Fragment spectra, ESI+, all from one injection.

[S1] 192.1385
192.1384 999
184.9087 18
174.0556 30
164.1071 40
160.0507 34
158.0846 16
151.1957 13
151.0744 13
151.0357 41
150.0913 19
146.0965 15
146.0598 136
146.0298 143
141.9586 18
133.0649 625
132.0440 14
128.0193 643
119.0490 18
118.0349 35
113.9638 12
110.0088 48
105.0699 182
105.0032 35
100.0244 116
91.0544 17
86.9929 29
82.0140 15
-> Composition C12H18NO+; not identified further. RT 41 s.

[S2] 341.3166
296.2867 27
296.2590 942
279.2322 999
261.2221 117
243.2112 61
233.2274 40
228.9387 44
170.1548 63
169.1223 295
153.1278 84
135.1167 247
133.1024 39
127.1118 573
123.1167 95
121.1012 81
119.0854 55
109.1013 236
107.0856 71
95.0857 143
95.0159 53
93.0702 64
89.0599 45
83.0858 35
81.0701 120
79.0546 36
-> Tentative composition C20H41N2O2+. (p = 0.69). RT 614 s.
Peak formulas, by exact mass: 81.0701 C6H9+ | 93.0702 C7H9+ | 95.0857 C7H11+ | 107.0856 C8H11+ | 109.1013 C8H13+ | 119.0854 C9H11+ | 121.1012 C9H13+ | 123.1167 C9H15+ | 127.1118 C8H15O+ | 135.1167 C10H15+ | 153.1278 C10H17O+ | 169.1223 C10H17O2+ | 170.1548 C10H20NO+ | 296.2590 C18H34NO2+ loss of C2H7N

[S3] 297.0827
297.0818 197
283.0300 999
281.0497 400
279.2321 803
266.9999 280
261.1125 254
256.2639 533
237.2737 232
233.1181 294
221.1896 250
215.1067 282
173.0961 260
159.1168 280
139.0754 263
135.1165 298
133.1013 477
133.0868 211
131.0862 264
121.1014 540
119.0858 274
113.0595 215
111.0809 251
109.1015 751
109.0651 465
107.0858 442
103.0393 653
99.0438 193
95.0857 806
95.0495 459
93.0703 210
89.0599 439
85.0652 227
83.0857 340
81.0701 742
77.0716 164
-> By mass alone: 133.1013 C10H13+, 113.0595 C6H9O2+, 103.0393 C4H7O3+, 99.0438 C5H7O2+, 95.0857 C7H11+, 95.0495 C6H7O+, 93.0703 C7H9+, 89.0599 C4H9O2+, 85.0652 C5H9O+, 83.0857 C6H11+, 81.0701 C6H9+, 77.0716 C2H9N2O+. Often a marker: 89.0599 (polyethylene glycol unit); isomers are possible. RT 632 s.

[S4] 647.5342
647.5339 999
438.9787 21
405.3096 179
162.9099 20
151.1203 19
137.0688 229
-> Tentative composition C37H72N2NaO5+. (p = 0.55). RT 637 s.
Peak formulas, by exact mass: 137.0688 C5H10N2NaO+ | 151.1203 C7H16N2Na+ | 405.3096 C22H42N2NaO3+ | 647.5339 C37H72N2NaO5+ precursor
Chance of each structure for C37H72N2O5 [M+Na]+: 12% Ornithine-containing lipid, CC(C)CCCCCCCCCCCC(=O)OC(CCCCCCCCCCCC(C)C)CC(=O)NC(CCCN)C(=O)O | 88% not listed

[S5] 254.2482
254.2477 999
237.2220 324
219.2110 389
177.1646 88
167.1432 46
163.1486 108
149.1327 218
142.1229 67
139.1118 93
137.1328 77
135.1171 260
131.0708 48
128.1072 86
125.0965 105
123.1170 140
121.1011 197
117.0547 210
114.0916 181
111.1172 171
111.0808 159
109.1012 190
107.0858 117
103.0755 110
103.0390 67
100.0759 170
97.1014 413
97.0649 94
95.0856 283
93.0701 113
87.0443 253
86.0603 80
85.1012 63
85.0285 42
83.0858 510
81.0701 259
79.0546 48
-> Ion C16H32NO+, likely [M+H]+ of C16H31NO; structure open. Class: Fatty Acyls. (p = 0.72). RT 649 s.
Peak formulas, by exact mass: 79.0546 C6H7+ | 81.0701 C6H9+ | 83.0858 C6H11+ | 85.1012 C6H13+ | 86.0603 C4H8NO+ | 93.0701 C7H9+ | 95.0856 C7H11+ | 97.0649 C6H9O+ | 97.1014 C7H13+ | 100.0759 C5H10NO+ | 107.0858 C8H11+ | 109.1012 C8H13+ | 111.0808 C7H11O+ | 111.1172 C8H15+ | 114.0916 C6H12NO+ | 121.1011 C9H13+ | 123.1170 C9H15+ | 125.0965 C8H13O+ | 128.1072 C7H14NO+ | 135.1171 C10H15+ | 137.1328 C10H17+ | 139.1118 C9H15O+ | 142.1229 C8H16NO+ | 167.1432 C11H19O+ loss of C5H13N | 177.1646 C13H21+ loss of C3H11NO | 219.2110 C16H27+ loss of H2O + NH3 | 237.2220 C16H29O+ loss of NH3 | 254.2477 C16H32NO+ precursor

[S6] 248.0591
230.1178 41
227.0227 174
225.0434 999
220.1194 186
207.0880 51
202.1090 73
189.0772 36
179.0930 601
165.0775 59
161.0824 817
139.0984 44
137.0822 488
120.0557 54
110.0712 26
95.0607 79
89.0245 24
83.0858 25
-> By mass alone: 161.0824 C8H9N4+, 120.0557 C6H6N3+, 95.0607 C5H7N2+. RT 672 s.

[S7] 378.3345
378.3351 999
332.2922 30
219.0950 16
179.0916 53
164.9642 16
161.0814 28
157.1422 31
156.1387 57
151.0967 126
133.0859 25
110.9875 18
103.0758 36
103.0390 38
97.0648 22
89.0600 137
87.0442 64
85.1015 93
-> Ion C22H45NNaO2+, likely [M+Na]+ of C22H45NO2; structure open. Class: Fatty Acyls. This ion alone may not settle the call. (p = 0.84). RT 673 s.
Peak formulas, by exact mass: 85.1015 C6H13+ | 87.0442 C4H7O2+ | 97.0648 C6H9O+ | 103.0758 C5H11O2+ | 156.1387 C9H18NO+ | 332.2922 C20H39NNaO+ loss of C2H6O | 378.3351 C22H45NNaO2+ precursor

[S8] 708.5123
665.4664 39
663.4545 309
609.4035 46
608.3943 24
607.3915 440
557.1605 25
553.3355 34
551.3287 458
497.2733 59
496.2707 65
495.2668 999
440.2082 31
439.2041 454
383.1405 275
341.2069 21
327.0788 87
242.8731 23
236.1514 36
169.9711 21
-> Precursor loses C2H7N to 663.4545. Formula candidates: C44H71NO4P+, score 0.22. RT 761 s.

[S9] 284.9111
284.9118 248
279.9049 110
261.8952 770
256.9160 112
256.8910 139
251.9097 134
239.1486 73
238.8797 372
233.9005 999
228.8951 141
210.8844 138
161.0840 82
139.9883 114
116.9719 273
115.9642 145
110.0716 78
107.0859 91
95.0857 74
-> Reads as inorganic or metal-containing ion. (p = 0.80). RT 765 s.

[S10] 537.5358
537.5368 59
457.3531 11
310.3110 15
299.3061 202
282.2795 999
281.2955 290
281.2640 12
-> [M+H]+ of C34H68N2O2; probably N-[2-(hexadecanoylamino)ethyl]hexadecanamide, CCCCCCCCCCCCCCCC(=O)NCCNC(=O)CCCCCCCCCCCCCCC or a near isomer. Class: Fatty Acyls. (p = 0.73). RT 770 s.
Peak formulas, by exact mass: 281.2955 C18H37N2+ | 282.2795 C18H36NO+ | 299.3061 C18H39N2O+ | 537.5368 C34H69N2O2+ precursor
Chance of each structure for C34H68N2O2 [M+H]+: 73% N-[2-(hexadecanoylamino)ethyl]hexadecanamide, CCCCCCCCCCCCCCCC(=O)NCCNC(=O)CCCCCCCCCCCCCCC | 4% 2-hexyl-N-[2-(2-hexyldecanoylamino)ethyl]decanamide, CCCCCCCCC(CCCCCC)C(=O)NCCNC(=O)C(CCCCCC)CCCCCCCC | 23% not listed

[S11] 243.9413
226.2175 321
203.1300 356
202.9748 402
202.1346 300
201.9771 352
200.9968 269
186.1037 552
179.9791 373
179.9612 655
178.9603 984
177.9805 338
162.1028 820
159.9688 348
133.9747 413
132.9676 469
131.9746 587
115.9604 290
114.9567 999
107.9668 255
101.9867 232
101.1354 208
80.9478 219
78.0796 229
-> Reads as inorganic or metal-containing ion. (p = 0.65). RT 787 s.

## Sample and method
Instrument: Q Exactive
Run type: blank
Dataset: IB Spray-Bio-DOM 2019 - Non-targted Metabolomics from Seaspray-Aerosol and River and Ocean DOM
